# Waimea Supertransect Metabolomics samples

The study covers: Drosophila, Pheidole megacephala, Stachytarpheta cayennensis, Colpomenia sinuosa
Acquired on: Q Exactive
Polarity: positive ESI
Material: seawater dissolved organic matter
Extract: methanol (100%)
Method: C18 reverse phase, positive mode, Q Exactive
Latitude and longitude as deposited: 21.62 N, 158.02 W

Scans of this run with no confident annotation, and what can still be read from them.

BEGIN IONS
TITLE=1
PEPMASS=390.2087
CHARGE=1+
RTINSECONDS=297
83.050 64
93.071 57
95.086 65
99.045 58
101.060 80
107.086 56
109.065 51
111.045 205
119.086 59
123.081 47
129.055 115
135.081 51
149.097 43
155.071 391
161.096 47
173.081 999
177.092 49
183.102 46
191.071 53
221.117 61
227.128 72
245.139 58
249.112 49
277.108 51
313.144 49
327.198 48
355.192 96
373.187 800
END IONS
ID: Fragments with one fitting formula: 119.086 C9H11+, 111.045 C6H7O2+, 109.065 C7H9O+, 107.086 C8H11+, 101.060 C5H9O2+, 99.045 C5H7O2+, 95.086 C7H11+, 93.071 C7H9+, 83.050 C5H7O+.

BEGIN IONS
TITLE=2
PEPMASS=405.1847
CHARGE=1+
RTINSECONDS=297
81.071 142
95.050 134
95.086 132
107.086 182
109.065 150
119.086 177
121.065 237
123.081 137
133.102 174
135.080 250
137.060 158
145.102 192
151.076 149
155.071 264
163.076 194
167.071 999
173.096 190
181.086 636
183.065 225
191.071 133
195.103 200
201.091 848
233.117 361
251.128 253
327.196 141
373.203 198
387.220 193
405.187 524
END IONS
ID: Fragments with one fitting formula: 145.102 C11H13+, 133.102 C10H13+, 123.081 C8H11O+, 121.065 C8H9O+, 119.086 C9H11+, 109.065 C7H9O+, 107.086 C8H11+, 95.086 C7H11+, 95.050 C6H7O+, 81.071 C6H9+. Candidate ion formulas, none certain: C21H29N2O4S+ (score 0.46, explains 92%).

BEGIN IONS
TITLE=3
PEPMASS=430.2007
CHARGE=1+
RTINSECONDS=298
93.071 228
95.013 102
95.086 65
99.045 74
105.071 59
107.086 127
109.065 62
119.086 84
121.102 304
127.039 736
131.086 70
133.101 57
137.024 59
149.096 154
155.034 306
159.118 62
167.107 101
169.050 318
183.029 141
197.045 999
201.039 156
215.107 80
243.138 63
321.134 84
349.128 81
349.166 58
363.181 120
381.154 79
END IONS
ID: Fragments with one fitting formula: 159.118 C12H15+, 133.101 C10H13+, 131.086 C10H11+, 121.102 C9H13+, 119.086 C9H11+, 109.065 C7H9O+, 107.086 C8H11+, 105.071 C8H9+, 99.045 C5H7O2+, 95.086 C7H11+, 95.013 C5H3O2+, 93.071 C7H9+. Candidate ion formulas, none certain: C19H32N3O6S+ (score 0.30, explains 93%).

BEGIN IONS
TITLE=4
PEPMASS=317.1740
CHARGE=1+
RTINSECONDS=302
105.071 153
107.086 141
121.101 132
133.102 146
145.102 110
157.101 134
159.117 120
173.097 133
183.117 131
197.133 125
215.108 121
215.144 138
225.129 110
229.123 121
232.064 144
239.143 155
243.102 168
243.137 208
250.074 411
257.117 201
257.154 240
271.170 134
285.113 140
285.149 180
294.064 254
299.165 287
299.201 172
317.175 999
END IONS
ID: The ion is C19H25O4+.
Peaks:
- 317.175: C19H25O4+ (precursor)
- 299.165: C19H23O3+ (loss of H2O)
- 285.149: C18H21O3+ (loss of CH4O)
- 271.170: C18H23O2+ (loss of CH2O2)
- 257.154: C17H21O2+ (loss of C2H4O2)
- 257.117: C16H17O3+ (loss of C3H8O)
- 243.102: C15H15O3+ (loss of C4H10O)
- 239.143: C17H19O+ (loss of C2H6O3)
- 229.123: C15H17O2+ (loss of C4H8O2)
- 225.129: C16H17O+ (loss of C3H8O3)
- 215.144: C15H19O+
- 215.108: C14H15O2+
- 197.133: C15H17+
- 183.117: C14H15+
- 173.097: C12H13O+
- 159.117: C12H15+
- 157.101: C12H13+
- 145.102: C11H13+
- 133.102: C10H13+
- 121.101: C9H13+
- 107.086: C8H11+
- 105.071: C8H9+

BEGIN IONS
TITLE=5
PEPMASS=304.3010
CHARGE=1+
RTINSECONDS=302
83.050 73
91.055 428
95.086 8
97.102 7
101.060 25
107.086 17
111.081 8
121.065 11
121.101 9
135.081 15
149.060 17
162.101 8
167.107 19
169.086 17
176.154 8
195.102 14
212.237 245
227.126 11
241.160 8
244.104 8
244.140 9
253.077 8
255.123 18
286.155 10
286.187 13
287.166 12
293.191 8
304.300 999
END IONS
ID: The ion is C21H38N+. A better scan would help confirm this.
Peaks:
- 304.300: C21H38N+ (precursor)
- 212.237: C14H30N+ (loss of C7H8)
- 107.086: C8H11+
- 91.055: C7H7+

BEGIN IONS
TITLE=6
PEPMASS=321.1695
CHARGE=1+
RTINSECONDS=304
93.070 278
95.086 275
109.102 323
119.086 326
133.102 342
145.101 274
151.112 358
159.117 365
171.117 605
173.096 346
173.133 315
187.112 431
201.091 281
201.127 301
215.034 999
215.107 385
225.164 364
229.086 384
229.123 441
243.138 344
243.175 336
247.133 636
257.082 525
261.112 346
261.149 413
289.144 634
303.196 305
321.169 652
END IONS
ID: Likely formula C18H24O5 ([M+H]+, ion C18H25O5+). A better scan would help confirm this.
Peaks:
- 321.169: C18H25O5+ (precursor)
- 289.144: C17H21O4+ (loss of CH4O)
- 261.149: C16H21O3+ (loss of C2H4O2)
- 247.133: C15H19O3+ (loss of C3H6O2)
- 243.175: C17H23O+ (loss of CH2O4)
- 243.138: C16H19O2+ (loss of C2H6O3)
- 229.123: C15H17O2+ (loss of C3H8O3)
- 225.164: C17H21+ (loss of CH4O5)
- 215.107: C14H15O2+
- 201.127: C14H17O+
- 201.091: C13H13O2+
- 187.112: C13H15O+
- 173.133: C13H17+
- 173.096: C12H13O+
- 171.117: C13H15+
- 159.117: C12H15+
- 151.112: C10H15O+
- 145.101: C11H13+
- 133.102: C10H13+
- 119.086: C9H11+
- 109.102: C8H13+
- 95.086: C7H11+
- 93.070: C7H9+

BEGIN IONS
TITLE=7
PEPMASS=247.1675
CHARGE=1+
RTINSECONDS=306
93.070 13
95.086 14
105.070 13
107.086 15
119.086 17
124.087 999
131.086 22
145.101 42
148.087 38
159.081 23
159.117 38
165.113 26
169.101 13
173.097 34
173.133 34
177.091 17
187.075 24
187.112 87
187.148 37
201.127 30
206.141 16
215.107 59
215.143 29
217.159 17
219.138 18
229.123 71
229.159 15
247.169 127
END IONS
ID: The ion is C16H23O2+.

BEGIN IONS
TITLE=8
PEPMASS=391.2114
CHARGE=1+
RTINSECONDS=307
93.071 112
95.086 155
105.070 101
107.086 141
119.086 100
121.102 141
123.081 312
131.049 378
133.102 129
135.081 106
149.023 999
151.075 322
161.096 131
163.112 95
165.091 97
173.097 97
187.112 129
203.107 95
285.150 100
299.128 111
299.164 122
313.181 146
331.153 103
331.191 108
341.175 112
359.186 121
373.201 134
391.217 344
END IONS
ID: The ion is C22H31O6+. A better scan would help confirm this.
Peaks:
- 391.217: C22H31O6+ (precursor)
- 373.201: C22H29O5+ (loss of H2O)
- 359.186: C21H27O5+ (loss of CH4O)
- 341.175: C21H25O4+ (loss of CH6O2)
- 331.191: C20H27O4+ (loss of C2H4O2)
- 313.181: C20H25O3+ (loss of C2H6O3)
- 285.150: C18H21O3+
- 203.107: C13H15O2+
- 187.112: C13H15O+
- 173.097: C12H13O+
- 165.091: C10H13O2+
- 163.112: C11H15O+
- 161.096: C11H13O+
- 151.075: C9H11O2+
- 149.023: C8H5O3+
- 135.081: C9H11O+
- 133.102: C10H13+
- 131.049: C9H7O+
- 123.081: C8H11O+
- 121.102: C9H13+
- 119.086: C9H11+
- 107.086: C8H11+
- 105.070: C8H9+
- 95.086: C7H11+
- 93.071: C7H9+

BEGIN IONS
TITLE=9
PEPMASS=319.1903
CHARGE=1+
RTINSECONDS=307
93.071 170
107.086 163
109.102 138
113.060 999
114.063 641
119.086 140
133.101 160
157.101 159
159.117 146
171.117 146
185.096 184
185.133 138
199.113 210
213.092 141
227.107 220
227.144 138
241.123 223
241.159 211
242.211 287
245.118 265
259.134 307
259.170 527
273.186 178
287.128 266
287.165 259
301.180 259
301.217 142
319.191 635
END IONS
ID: Ion formula probably C19H27O4+.
Peaks:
- 319.191: C19H27O4+ (precursor)
- 301.180: C19H25O3+ (loss of H2O)
- 287.165: C18H23O3+ (loss of CH4O)
- 273.186: C18H25O2+ (loss of CH2O2)
- 259.170: C17H23O2+ (loss of C2H4O2)
- 259.134: C16H19O3+ (loss of C3H8O)
- 245.118: C15H17O3+ (loss of C4H10O)
- 241.159: C17H21O+ (loss of C2H6O3)
- 241.123: C16H17O2+ (loss of C3H10O2)
- 227.144: C16H19O+ (loss of C3H8O3)
- 199.113: C14H15O+
- 185.133: C14H17+
- 185.096: C13H13O+
- 171.117: C13H15+
- 159.117: C12H15+
- 157.101: C12H13+
- 133.101: C10H13+
- 119.086: C9H11+
- 113.060: C6H9O2+
- 109.102: C8H13+
- 107.086: C8H11+
- 93.071: C7H9+

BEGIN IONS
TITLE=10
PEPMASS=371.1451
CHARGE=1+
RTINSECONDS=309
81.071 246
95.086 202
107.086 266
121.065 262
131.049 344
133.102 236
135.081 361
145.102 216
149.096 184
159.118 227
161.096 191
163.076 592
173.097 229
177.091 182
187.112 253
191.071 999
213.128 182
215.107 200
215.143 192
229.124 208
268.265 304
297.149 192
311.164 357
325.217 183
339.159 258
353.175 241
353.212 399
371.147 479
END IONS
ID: Ion formula probably C19H24NaO6+. This ion alone may not settle the call.
Peaks:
- 371.147: C19H24NaO6+ (precursor)
- 297.149: C19H21O3+ (loss of H3NaO3)
- 229.124: C15H17O2+
- 215.143: C15H19O+
- 215.107: C14H15O2+
- 213.128: C15H17O+
- 191.071: C11H11O3+
- 187.112: C13H15O+
- 177.091: C11H13O2+
- 173.097: C12H13O+
- 163.076: C10H11O2+
- 161.096: C11H13O+
- 159.118: C12H15+
- 149.096: C10H13O+
- 145.102: C11H13+
- 135.081: C9H11O+
- 133.102: C10H13+
- 131.049: C9H7O+
- 121.065: C8H9O+
- 107.086: C8H11+
- 95.086: C7H11+
- 81.071: C6H9+

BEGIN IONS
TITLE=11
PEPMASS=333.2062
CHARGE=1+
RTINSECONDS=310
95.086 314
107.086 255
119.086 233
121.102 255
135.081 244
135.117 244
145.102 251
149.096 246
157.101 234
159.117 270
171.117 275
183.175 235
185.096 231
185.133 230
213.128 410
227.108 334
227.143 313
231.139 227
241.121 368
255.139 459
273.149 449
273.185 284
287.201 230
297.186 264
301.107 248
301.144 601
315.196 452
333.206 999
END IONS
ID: The ion is C20H29O4+.
Peaks:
- 333.206: C20H29O4+ (precursor)
- 315.196: C20H27O3+ (loss of H2O)
- 297.186: C20H25O2+ (loss of 2 H2O)
- 287.201: C19H27O2+ (loss of CH2O2)
- 273.185: C18H25O2+ (loss of C2H4O2)
- 273.149: C17H21O3+ (loss of C3H8O)
- 255.139: C17H19O2+ (loss of C3H10O2)
- 231.139: C15H19O2+
- 227.143: C16H19O+
- 213.128: C15H17O+
- 185.133: C14H17+
- 185.096: C13H13O+
- 183.175: C12H23O+
- 171.117: C13H15+
- 159.117: C12H15+
- 157.101: C12H13+
- 149.096: C10H13O+
- 145.102: C11H13+
- 135.117: C10H15+
- 135.081: C9H11O+
- 121.102: C9H13+
- 119.086: C9H11+
- 107.086: C8H11+
- 95.086: C7H11+

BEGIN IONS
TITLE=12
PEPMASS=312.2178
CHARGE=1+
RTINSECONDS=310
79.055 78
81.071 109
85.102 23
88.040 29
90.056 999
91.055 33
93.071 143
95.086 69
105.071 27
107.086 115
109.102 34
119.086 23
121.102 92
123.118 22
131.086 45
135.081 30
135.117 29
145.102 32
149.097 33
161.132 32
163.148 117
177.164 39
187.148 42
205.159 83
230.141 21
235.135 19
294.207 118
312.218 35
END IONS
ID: Likely formula C17H29NO4 ([M+H]+, ion C17H30NO4+).
Peaks:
- 312.218: C17H30NO4+ (precursor)
- 294.207: C17H28NO3+ (loss of H2O)
- 205.159: C14H21O+
- 187.148: C14H19+
- 163.148: C12H19+
- 131.086: C10H11+
- 121.102: C9H13+
- 107.086: C8H11+
- 95.086: C7H11+
- 93.071: C7H9+
- 90.056: C3H8NO2+
- 81.071: C6H9+
- 79.055: C6H7+

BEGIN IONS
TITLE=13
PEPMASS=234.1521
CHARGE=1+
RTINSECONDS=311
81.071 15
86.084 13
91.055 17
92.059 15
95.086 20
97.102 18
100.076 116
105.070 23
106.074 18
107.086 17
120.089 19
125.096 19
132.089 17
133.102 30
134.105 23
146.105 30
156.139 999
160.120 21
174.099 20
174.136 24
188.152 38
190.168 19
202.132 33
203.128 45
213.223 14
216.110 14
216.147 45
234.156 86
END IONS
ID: Candidate ion formulas, none certain: C11H24NO2S+ (score 0.55, explains 50%). The first would be C11H23NO2S as [M+H]+. If C11H24NO2S+: main product ions: 156.139 C9H18NO+, 100.076 C5H10NO+.

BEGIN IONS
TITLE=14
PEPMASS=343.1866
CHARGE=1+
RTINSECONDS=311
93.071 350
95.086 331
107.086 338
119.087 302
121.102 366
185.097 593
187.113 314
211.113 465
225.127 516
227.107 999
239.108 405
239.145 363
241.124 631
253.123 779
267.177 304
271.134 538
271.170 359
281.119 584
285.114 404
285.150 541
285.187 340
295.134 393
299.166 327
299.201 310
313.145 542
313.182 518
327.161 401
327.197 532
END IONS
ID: Fragments with one fitting formula: 121.102 C9H13+, 119.087 C9H11+, 107.086 C8H11+, 95.086 C7H11+, 93.071 C7H9+.

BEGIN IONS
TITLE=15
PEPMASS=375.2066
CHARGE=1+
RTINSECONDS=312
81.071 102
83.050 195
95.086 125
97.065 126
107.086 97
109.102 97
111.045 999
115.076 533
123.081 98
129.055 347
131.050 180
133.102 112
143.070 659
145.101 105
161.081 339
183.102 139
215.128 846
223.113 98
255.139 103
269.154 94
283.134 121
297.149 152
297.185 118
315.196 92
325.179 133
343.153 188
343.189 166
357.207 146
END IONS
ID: Fragments with one fitting formula: 145.101 C11H13+, 133.102 C10H13+, 123.081 C8H11O+, 115.076 C6H11O2+, 111.045 C6H7O2+, 109.102 C8H13+, 107.086 C8H11+, 97.065 C6H9O+, 95.086 C7H11+, 83.050 C5H7O+, 81.071 C6H9+.
